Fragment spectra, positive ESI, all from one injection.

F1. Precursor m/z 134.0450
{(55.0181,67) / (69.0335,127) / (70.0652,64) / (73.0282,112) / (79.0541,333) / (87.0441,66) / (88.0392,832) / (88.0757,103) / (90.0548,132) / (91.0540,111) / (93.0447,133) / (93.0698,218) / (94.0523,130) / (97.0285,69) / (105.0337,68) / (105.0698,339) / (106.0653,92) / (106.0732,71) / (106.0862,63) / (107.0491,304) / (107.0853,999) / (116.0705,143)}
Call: C4H8NO4+; most likely C4H7NO4 as [M+H]+. No structure assigned. Observed at 14 s.

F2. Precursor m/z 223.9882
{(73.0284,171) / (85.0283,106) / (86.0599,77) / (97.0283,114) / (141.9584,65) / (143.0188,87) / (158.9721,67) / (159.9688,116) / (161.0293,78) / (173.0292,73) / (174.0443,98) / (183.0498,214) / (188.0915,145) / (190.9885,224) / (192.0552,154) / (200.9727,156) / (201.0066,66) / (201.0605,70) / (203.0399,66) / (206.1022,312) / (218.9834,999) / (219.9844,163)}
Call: Reads as inorganic or metal-containing ion. This scan alone may not settle the call. Observed at 14 s.

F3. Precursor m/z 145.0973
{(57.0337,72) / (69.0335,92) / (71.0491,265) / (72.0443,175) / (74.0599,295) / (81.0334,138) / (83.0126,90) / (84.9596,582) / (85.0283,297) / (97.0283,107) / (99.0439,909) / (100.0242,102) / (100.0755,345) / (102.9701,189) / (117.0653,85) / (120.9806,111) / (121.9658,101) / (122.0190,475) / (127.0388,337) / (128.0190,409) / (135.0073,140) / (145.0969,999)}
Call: Ion formula C6H13N2O2+; adduct and structure open. This scan alone may not settle the call. Observed at 14 s.

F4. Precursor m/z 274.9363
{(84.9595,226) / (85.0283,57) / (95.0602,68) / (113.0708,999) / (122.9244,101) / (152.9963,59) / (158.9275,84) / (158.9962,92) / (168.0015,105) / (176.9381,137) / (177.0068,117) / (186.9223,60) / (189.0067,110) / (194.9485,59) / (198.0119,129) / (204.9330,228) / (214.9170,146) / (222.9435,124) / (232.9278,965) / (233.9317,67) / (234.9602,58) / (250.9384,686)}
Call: Unknown. Observed at 14 s.

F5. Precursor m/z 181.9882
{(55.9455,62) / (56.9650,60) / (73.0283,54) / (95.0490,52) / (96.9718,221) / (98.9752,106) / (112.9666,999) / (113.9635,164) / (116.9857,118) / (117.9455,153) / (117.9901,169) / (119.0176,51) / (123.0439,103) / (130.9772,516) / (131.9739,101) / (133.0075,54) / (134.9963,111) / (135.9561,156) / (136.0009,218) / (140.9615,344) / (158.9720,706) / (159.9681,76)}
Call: Reads as inorganic or metal-containing ion. This scan alone may not settle the call. Observed at 14 s.

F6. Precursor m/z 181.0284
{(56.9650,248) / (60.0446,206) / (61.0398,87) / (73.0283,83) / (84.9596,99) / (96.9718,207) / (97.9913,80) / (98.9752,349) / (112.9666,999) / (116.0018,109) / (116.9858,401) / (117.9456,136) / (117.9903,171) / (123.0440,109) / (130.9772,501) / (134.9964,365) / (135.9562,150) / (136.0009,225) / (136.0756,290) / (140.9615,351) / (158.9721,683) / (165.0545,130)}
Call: Mass differences fit C5H8 to 112.9666. Fragments with one fitting formula: 73.0283 C3H5O2+, 60.0446 C2H6NO+. Observed at 15 s.

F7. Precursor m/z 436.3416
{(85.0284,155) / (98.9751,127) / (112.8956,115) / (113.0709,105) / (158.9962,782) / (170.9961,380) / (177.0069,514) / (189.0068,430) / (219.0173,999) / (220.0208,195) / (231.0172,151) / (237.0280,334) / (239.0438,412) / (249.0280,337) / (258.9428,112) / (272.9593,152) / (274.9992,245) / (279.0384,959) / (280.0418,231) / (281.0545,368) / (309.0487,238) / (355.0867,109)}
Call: Best ion formula, uncertain: C26H46NO4+. This scan alone may not settle the call. Much of the strong signal is not assigned to this ion. Observed at 15 s.

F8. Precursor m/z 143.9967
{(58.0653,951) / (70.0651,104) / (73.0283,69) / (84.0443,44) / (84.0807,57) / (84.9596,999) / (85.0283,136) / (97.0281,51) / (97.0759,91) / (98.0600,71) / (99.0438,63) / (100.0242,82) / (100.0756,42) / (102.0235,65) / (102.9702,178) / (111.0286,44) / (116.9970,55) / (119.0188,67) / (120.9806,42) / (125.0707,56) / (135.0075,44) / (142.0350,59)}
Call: Fragments with one fitting formula: 97.0281 C5H5O2+. Observed at 15 s.

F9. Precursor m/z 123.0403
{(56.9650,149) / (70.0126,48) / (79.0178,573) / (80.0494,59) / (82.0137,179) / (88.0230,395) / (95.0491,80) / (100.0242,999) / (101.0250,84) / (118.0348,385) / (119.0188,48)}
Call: Likely magnesium adduct ion: MgC4H7N2O+. This scan alone may not settle the call. Observed at 15 s.

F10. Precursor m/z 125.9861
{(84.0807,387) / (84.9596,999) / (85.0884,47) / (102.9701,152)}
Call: Reads as inorganic or metal-containing ion. Observed at 16 s.

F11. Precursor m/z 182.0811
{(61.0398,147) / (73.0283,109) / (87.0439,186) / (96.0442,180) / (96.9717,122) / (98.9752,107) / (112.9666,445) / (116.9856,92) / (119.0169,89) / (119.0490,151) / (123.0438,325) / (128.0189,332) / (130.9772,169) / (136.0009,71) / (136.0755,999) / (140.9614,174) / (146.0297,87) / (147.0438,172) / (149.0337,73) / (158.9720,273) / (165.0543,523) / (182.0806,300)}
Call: [M+H]+ of C9H11NO3; best candidate, uncertain: Tyrosine, NC(Cc1ccc(O)cc1)C(=O)O. Observed at 16 s.
Ranked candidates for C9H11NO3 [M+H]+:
- Tyrosine, NC(Cc1ccc(O)cc1)C(=O)O, p=0.65
- not listed, p=0.35
Fragment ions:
- 182.0806 C9H12NO3+ precursor
- 165.0543 C9H9O3+
- 147.0438 C9H7O2+
- 136.0755 C8H10NO+
- 123.0438 C7H7O2+
- 119.0490 C8H7O+
- 96.0442 C5H6NO+
- 87.0439 C4H7O2+
- 73.0283 C3H5O2+

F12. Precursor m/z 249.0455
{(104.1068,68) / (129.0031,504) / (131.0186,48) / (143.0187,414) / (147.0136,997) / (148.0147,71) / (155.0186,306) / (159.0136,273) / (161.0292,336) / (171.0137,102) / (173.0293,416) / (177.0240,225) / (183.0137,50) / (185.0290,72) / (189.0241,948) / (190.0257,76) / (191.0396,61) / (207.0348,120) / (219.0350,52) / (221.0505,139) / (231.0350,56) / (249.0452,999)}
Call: Mass differences fit CO to 221.0505, C2H2O to 207.0348, C2H4O2 to 189.0241. Observed at 16 s.

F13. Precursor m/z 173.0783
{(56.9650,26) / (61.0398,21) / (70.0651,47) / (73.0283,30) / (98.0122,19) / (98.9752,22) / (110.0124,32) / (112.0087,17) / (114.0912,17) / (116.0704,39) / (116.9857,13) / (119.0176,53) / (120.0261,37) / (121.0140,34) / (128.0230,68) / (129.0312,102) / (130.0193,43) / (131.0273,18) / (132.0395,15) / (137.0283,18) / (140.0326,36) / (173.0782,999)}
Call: Fragments with one fitting formula: 116.0704 C5H10NO2+, 70.0651 C4H8N+. Possible markers: 70.0651 (proline immonium). Observed at 16 s.

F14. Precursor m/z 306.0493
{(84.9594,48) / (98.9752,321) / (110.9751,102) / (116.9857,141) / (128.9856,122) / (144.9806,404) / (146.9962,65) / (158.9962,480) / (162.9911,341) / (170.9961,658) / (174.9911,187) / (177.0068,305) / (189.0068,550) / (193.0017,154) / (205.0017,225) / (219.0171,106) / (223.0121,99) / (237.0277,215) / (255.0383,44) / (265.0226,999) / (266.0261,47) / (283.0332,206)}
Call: Reads as metal adduct ion. Observed at 17 s.

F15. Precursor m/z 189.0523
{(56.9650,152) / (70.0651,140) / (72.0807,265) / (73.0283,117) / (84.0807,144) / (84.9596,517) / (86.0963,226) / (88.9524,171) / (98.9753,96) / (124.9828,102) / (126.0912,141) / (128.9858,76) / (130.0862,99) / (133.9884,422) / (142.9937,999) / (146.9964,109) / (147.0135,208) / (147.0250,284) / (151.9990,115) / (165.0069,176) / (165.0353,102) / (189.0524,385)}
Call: Fragments with one fitting formula: 84.0807 C5H10N+, 73.0283 C3H5O2+, 72.0807 C4H10N+, 70.0651 C4H8N+. Observed at 17 s.

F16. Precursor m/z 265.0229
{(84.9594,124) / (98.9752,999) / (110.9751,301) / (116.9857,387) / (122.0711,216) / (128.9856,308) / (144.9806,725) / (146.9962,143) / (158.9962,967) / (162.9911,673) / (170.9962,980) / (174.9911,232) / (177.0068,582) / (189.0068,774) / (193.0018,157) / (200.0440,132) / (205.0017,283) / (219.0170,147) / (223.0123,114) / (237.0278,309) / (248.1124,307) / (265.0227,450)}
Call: Likely calcium adduct ion: CaC7H13O8+. Observed at 17 s.

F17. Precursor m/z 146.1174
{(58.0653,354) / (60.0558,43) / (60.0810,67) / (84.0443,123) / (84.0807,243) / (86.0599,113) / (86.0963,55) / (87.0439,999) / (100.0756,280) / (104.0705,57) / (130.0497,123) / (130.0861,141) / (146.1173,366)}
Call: Ion formula C7H16NO2+; adduct and structure open. This scan alone may not settle the call. Observed at 17 s.
Fragment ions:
- 146.1173 C7H16NO2+ precursor
- 130.0861 C6H12NO2+
- 104.0705 C4H10NO2+
- 100.0756 C5H10NO+
- 87.0439 C4H7O2+
- 86.0963 C5H12N+
- 86.0599 C4H8NO+
- 84.0807 C5H10N+
- 84.0443 C4H6NO+
- 60.0810 C3H10N+
- 58.0653 C3H8N+

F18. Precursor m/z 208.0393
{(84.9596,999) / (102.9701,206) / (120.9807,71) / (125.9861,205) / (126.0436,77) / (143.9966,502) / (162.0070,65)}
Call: Likely calcium adduct ion: CaC7H10N3O2+. Observed at 18 s.

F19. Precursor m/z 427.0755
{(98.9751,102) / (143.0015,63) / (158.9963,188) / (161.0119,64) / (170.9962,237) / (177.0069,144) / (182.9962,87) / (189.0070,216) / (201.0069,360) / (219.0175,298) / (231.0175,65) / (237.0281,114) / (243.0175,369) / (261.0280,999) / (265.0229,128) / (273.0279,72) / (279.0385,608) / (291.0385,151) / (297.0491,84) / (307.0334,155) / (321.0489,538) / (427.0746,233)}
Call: Mass differences fit C6H10O5 to 265.0229. Ranked ion formulas (unconfirmed): C16H21NaO10P+, score 0.24; C11H25O13P2+, score 0.18; C12H19N4O11S+, score 0.10. Observed at 18 s.

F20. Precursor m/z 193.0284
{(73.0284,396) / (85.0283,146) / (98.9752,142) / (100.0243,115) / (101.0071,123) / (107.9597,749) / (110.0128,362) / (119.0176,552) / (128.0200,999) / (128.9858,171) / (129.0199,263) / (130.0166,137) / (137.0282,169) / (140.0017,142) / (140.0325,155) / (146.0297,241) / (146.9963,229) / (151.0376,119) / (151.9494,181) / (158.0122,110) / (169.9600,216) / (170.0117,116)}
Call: Fragments with one fitting formula: 85.0283 C4H5O2+, 73.0284 C3H5O2+. Observed at 18 s.

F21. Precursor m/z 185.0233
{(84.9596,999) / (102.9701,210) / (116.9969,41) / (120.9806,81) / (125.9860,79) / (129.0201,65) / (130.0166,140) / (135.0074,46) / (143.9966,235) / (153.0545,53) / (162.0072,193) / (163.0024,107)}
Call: Likely calcium adduct ion: CaC5H9N2O3+. Observed at 18 s.

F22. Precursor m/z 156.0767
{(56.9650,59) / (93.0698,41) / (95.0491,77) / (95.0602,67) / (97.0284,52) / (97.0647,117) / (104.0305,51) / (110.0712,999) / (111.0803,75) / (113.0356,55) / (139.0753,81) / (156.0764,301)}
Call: Likely histidine, NC(Cc1c[nH]cn1)C(=O)O (C6H9N3O2, [M+H]+). Class: Carboxylic acids and derivatives. Observed at 21 s.
Ranked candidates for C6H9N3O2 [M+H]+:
- histidine, NC(Cc1c[nH]cn1)C(=O)O, p=0.76
- 2-(2-amino-1H-imidazol-5-yl)propanoic acid, CC(C(=O)O)c1cnc(N)[nH]1, p=0.04
- not listed, p=0.20
Fragment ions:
- 156.0764 C6H10N3O2+ precursor
- 110.0712 C5H8N3+ histidine immonium
- 97.0284 C5H5O2+
- 95.0602 C5H7N2+

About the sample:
Source given for the study: built environment
MS platform: Q Exactive
Method: C18 positive ESI Q Exactive Plus
Extract: 50% ethanol
Setting: office building
Surface location: lounge2
Material: wood surface swab
Dataset: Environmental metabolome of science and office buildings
Keywords: built environment
